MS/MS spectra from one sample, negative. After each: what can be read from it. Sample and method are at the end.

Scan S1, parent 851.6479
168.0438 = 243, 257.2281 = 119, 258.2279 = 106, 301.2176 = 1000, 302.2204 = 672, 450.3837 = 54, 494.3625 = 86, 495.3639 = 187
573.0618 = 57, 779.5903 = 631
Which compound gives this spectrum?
Likely formula C43H89N2O8P ([M+CH3COO]-, ion C45H92N2O10P-). Likely class: Sphingolipids. A better scan would help confirm this. RT 808 s. Energy setting: 30.
Peaks: m/z 168.0438 C4H11NO4P- | m/z 257.2281 C19H29- | m/z 301.2176 C20H29O2- | m/z 494.3625 C25H53NO6P- | m/z 779.5903 C41H84N2O9P- (loss of C4H8O)

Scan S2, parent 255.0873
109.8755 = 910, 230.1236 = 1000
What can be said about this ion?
Composition C12H15O6-; not identified further. A better scan would help confirm this. The spectrum may be mixed. RT 808 s. Energy setting: 30.

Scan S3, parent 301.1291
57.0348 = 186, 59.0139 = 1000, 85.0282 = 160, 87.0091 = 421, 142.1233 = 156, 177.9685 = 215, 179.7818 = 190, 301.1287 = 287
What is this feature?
Composition C14H21O7-; not identified further. A better scan would help confirm this. The spectrum may be mixed. RT 808 s. Energy setting: 30.
Peaks: m/z 57.0348 C3H5O- | m/z 59.0139 C2H3O2- | m/z 87.0091 C3H3O3- | m/z 301.1287 precursor

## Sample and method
Acquired on: Thermo Orbitrap ID-X Tribrid
Study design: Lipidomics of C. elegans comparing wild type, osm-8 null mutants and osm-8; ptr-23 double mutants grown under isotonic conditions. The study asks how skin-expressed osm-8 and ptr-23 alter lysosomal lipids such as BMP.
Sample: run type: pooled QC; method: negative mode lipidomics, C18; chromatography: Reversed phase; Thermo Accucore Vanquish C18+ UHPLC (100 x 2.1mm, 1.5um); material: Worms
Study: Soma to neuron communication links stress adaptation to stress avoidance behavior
